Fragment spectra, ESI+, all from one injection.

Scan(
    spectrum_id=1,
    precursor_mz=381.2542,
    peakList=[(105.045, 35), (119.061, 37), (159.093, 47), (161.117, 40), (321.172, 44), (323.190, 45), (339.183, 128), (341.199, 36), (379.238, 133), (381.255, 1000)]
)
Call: Tentative composition C24H33N2O2+. RT 1.1 min.

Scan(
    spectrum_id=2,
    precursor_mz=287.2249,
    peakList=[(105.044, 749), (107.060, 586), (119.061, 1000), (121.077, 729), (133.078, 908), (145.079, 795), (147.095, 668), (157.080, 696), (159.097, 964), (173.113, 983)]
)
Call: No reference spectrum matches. No confident formula. RT 2.9 min.

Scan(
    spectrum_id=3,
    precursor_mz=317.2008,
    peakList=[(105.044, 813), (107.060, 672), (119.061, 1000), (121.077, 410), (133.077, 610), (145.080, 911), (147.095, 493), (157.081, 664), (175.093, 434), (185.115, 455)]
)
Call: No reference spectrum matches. No confident formula. By mass alone: 119.061 C7H7N2+, 105.044 C6H5N2+. RT 2.9 min.

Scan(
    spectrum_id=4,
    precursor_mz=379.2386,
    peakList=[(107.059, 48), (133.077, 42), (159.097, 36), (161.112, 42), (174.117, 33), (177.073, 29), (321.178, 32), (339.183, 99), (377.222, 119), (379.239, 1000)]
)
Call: Tentative composition C24H31N2O2+. RT 1.6 min.

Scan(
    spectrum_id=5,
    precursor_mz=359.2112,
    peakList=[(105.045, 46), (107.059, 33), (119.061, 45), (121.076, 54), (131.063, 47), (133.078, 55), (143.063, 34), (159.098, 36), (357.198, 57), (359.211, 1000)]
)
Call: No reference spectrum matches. No confident formula. By mass alone: 105.045 C6H5N2+. RT 2.2 min.

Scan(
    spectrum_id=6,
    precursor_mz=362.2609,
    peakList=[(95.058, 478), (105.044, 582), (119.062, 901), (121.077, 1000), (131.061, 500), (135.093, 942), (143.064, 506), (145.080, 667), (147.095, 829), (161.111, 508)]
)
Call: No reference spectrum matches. No confident formula. RT 2.0 min.

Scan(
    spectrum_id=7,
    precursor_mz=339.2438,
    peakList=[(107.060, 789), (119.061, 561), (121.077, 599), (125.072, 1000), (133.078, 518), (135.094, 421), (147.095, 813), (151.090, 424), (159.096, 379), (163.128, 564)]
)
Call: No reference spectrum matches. No confident formula. By mass alone: 119.061 C7H7N2+. RT 3.0 min.

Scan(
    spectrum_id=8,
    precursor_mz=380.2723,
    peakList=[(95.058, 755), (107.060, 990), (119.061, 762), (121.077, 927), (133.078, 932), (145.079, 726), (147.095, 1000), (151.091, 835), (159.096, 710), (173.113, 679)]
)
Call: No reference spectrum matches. No confident formula. RT 3.1 min.

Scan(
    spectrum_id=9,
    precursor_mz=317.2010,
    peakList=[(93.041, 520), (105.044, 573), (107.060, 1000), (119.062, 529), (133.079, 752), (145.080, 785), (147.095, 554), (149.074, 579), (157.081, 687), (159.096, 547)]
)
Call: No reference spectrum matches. No confident formula. By mass alone: 105.044 C6H5N2+. RT 1.2 min.

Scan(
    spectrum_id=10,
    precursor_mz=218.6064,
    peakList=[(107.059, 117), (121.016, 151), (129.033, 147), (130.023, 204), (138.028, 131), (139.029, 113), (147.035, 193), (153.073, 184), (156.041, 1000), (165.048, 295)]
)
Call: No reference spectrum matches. No confident formula. RT 3.0 min.

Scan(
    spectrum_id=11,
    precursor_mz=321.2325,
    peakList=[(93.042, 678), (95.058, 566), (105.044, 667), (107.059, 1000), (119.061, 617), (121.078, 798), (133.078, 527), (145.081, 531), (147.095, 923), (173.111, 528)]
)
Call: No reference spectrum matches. No confident formula. RT 2.6 min.

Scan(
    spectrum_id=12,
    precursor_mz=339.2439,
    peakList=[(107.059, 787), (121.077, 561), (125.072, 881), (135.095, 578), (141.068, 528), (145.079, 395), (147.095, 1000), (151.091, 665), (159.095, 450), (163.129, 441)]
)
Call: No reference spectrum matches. No confident formula. RT 2.1 min.

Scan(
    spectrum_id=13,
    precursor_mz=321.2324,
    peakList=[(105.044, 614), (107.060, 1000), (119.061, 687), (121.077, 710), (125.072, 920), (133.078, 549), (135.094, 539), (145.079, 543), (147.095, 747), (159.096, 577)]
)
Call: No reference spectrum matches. No confident formula. RT 3.0 min.

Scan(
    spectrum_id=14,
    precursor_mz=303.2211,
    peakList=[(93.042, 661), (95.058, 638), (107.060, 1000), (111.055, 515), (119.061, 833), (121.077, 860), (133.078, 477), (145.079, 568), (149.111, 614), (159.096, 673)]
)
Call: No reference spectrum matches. No confident formula. RT 2.6 min.

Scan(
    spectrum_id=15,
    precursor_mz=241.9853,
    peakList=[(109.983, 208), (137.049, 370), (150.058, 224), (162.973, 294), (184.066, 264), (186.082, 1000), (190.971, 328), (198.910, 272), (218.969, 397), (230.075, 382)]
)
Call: Reads as inorganic or metal-containing ion. RT 0.2 min.

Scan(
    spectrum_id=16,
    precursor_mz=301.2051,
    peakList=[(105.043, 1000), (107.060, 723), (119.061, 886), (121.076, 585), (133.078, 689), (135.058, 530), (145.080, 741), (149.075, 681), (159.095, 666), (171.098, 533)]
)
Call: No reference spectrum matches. No confident formula. RT 0.8 min.

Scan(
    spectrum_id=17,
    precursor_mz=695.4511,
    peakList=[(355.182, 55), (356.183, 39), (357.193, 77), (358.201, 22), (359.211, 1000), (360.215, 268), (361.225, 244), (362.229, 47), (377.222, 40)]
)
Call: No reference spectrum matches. Tentative formulas, best first: C32H70N2NaO8P2+, score 0.21. RT 2.3 min.

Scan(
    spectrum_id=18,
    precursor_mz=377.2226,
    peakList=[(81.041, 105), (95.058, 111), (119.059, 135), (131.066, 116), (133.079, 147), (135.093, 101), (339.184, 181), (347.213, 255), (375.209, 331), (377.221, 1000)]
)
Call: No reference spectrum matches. No confident formula. RT 1.7 min.

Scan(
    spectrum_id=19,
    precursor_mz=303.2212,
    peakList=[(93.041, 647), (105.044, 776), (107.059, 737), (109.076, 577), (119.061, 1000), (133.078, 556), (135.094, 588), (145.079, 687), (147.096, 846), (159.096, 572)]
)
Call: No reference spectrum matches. No confident formula. RT 2.0 min.

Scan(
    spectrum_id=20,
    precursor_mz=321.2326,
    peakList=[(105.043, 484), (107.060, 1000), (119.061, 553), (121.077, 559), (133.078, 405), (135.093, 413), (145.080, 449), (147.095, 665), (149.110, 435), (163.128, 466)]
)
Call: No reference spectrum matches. No confident formula. By mass alone: 107.060 C6H7N2+. RT 1.2 min.

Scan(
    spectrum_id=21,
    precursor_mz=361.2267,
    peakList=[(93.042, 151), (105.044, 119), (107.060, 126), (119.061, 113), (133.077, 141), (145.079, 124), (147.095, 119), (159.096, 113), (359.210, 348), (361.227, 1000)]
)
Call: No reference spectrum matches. No confident formula. By mass alone: 119.061 C7H7N2+. RT 2.5 min.

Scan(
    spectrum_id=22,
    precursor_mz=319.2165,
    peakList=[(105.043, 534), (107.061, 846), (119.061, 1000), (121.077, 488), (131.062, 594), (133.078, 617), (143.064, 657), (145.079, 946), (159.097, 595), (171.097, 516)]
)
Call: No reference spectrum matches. No confident formula. By mass alone: 119.061 C7H7N2+, 107.061 C6H7N2+. RT 0.8 min.

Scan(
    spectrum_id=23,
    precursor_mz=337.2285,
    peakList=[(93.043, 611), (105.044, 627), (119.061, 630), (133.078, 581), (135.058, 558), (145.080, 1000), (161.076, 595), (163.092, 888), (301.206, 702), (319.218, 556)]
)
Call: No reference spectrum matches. No confident formula. Losses from the precursor: H2O to 319.218, 2 H2O to 301.206. By mass alone: 105.044 C6H5N2+. RT 2.3 min.

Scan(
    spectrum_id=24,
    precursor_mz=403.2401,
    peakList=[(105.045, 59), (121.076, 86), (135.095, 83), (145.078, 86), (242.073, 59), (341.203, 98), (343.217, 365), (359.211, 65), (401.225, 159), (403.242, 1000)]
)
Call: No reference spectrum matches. No confident formula. By mass alone: 105.045 C6H5N2+. RT 2.7 min.

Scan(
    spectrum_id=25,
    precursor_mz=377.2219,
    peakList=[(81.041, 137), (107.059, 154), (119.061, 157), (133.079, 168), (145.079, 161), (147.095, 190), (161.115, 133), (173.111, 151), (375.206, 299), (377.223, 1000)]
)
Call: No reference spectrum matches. Tentative formulas, best first: C16H33N4O4S+, score 0.40. RT 2.9 min.

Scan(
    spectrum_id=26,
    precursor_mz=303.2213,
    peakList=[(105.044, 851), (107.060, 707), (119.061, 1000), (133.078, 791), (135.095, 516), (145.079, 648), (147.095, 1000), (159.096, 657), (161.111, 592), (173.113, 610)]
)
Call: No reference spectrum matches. No confident formula. RT 1.2 min.

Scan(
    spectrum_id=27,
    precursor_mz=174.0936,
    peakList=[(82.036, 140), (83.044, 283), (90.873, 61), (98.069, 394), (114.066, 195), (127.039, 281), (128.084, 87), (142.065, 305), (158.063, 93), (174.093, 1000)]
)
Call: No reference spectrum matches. No confident formula. RT 0.3 min.

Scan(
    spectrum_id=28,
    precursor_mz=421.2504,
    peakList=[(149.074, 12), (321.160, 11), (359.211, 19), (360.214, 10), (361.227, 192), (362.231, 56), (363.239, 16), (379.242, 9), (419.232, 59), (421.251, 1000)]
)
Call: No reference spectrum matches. Tentative formulas, best first: C26H33N2O3+, score 0.10. RT 1.7 min.

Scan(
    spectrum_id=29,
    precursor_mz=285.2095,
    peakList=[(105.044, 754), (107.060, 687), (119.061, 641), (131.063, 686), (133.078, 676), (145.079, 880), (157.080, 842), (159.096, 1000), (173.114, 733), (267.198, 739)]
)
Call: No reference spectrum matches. No confident formula. Losses from the precursor: H2O to 267.198. RT 2.6 min.

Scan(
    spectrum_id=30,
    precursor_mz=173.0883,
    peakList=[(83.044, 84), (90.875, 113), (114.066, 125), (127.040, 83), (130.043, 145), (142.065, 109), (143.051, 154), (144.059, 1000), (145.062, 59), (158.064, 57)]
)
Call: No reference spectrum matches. No confident formula. RT 0.4 min.

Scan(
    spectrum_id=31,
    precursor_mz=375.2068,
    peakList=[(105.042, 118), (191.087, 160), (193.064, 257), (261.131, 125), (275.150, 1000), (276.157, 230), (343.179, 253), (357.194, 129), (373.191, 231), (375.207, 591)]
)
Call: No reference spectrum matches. Tentative formulas, best first: C16H31N4O4S+, score 0.10. Losses from the precursor: CH4O to 343.179. RT 1.1 min.

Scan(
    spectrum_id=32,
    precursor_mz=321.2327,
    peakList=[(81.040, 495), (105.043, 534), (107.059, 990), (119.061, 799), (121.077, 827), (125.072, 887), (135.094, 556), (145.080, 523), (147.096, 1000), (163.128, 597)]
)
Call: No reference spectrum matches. No confident formula. RT 2.1 min.

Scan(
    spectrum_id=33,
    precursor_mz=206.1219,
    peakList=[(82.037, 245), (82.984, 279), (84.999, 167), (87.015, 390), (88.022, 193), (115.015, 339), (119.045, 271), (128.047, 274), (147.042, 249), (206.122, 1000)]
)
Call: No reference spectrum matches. No confident formula. RT 0.3 min.

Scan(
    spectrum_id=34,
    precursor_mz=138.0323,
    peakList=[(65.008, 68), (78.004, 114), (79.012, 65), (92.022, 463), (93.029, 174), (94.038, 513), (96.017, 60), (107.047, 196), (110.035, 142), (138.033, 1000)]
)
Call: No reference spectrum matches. No confident formula. RT 0.3 min.

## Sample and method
Source: Sarcophyton glaucum
Mass spectrometer: maXis
Study design: Extracts of soft corals collected around an island in Indonesia were profiled by LC-MS/MS for molecular networking of diterpenoids such as cembranes. Samples are individual coral colonies plus reference samples, with no experimental intervention.
Preparation in this study: Dried coral extracted with dichloromethane-methanol (1:1); reverse-phase C18 LC, ESI positive mode on a Bruker maXis QTOF.
Setting: marine, 5-30 m depth
Method: C18 reverse phase, ESI positive, maXis
Material: soft coral, dried
Extract: dichloromethane-methanol (1:1)
Title: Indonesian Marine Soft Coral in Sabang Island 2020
